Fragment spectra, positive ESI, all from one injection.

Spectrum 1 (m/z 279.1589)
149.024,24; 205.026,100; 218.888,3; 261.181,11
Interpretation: Tentative composition C16H23O4+. This scan alone may not settle the call. Some main peaks are unassigned, so the spectrum may be mixed. Retention time: 0.3 min.

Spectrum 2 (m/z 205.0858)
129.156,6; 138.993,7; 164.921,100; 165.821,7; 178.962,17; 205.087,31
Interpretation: Likely inorganic or metal-containing ion. This scan alone may not settle the call. Confidence 0.78. Retention time: 0.3 min.

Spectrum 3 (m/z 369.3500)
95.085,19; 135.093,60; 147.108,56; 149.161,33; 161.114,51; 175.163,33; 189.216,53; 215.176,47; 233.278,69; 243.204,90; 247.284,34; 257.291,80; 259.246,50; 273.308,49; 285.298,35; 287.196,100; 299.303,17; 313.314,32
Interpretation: Tentative composition C27H45+. This scan alone may not settle the call. Some main peaks are unassigned, so the spectrum may be mixed. Retention time: 0.4 min.

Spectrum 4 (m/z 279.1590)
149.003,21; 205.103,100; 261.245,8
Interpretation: Ion formula C16H23O4+; adduct and structure open. This scan alone may not settle the call. Retention time: 0.7 min.

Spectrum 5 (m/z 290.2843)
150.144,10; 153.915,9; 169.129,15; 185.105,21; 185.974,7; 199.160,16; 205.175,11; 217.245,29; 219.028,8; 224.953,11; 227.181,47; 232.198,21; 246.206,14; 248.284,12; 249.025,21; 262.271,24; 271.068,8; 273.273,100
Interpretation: Tentative composition C20H36N+. This scan alone may not settle the call. Some main peaks are unassigned, so the spectrum may be mixed. Retention time: 0.9 min.

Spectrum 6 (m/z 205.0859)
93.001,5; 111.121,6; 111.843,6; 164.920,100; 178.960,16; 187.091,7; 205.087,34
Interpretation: Likely inorganic or metal-containing ion. This scan alone may not settle the call. Confidence 0.78. Retention time: 1.0 min.

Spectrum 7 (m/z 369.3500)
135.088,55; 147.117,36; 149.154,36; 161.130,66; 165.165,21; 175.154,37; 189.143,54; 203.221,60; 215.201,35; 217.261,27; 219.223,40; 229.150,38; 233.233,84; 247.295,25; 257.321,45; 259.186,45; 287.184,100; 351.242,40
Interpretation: Tentative composition C27H45+. This scan alone may not settle the call. Some main peaks are unassigned, so the spectrum may be mixed. Retention time: 1.2 min.

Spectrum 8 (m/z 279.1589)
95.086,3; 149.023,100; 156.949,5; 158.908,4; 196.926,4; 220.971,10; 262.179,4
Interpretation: Ion C16H23O4+, likely [M+H]+ of C16H22O4; structure open. Confidence 0.96. Retention time: 1.3 min.
Possible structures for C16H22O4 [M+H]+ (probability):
Dibutyl phthalate, CCCCOC(=O)c1ccccc1C(=O)OCCCC, p=30%
Diisobutyl phthalate, CC(C)COC(=O)c1ccccc1C(=O)OCC(C)C, p=11%
MEHP, CCCCC(CC)COC(=O)c1ccccc1C(=O)O, p=8%
Octyl hydrogen phthalate, CCCCCCCCOC(=O)c1ccccc1C(=O)O, p=5%
other, p=46%
Fragment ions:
149.023: C8H5O3+ loss of C8H18O

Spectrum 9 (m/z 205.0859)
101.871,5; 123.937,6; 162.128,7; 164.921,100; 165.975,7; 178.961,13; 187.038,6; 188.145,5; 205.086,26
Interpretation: Likely inorganic or metal-containing ion. This scan alone may not settle the call. Confidence 0.78. Retention time: 1.5 min.

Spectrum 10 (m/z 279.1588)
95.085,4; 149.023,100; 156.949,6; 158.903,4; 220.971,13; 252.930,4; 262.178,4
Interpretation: Ion C16H23O4+, likely [M+H]+ of C16H22O4; structure open. Likely class: Benzene and substituted derivatives. Confidence 0.95. Retention time: 1.7 min.
Possible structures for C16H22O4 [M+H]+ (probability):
Dibutyl phthalate, CCCCOC(=O)c1ccccc1C(=O)OCCCC, p=30%
Diisobutyl phthalate, CC(C)COC(=O)c1ccccc1C(=O)OCC(C)C, p=11%
MEHP, CCCCC(CC)COC(=O)c1ccccc1C(=O)O, p=8%
Octyl hydrogen phthalate, CCCCCCCCOC(=O)c1ccccc1C(=O)O, p=5%
other, p=46%
Fragment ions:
149.023: C8H5O3+ loss of C8H18O

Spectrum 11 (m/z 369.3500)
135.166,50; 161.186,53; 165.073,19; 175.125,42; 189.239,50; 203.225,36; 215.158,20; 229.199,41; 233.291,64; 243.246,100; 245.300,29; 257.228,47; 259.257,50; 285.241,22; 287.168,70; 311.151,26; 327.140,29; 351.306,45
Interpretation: Tentative composition C27H45+. This scan alone may not settle the call. Some main peaks are unassigned, so the spectrum may be mixed. Retention time: 1.9 min.

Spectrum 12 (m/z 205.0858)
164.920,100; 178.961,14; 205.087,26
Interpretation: Likely inorganic or metal-containing ion. Confidence 0.80. Retention time: 2.0 min.

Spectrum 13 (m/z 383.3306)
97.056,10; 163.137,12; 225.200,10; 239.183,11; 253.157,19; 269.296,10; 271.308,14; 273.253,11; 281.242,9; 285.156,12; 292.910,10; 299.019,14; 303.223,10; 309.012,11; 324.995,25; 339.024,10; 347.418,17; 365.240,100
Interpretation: Tentative composition C27H43O+. This scan alone may not settle the call. Some main peaks are unassigned, so the spectrum may be mixed. Retention time: 2.0 min.

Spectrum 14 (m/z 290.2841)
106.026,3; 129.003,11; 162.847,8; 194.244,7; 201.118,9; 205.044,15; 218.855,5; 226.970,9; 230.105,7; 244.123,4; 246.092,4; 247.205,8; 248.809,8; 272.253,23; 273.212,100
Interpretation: Tentative composition C20H36N+. This scan alone may not settle the call. Some main peaks are unassigned, so the spectrum may be mixed. Retention time: 2.1 min.

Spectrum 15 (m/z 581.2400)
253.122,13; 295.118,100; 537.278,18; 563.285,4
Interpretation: Tentative composition C33H33N4O6+. This scan alone may not settle the call. Confidence 0.73. Retention time: 2.4 min.
Fragment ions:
253.122: C17H17O2+
295.118: C16H15N4O2+

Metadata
Source: Homo sapiens
Acquired on: LTQ Velos ETD
This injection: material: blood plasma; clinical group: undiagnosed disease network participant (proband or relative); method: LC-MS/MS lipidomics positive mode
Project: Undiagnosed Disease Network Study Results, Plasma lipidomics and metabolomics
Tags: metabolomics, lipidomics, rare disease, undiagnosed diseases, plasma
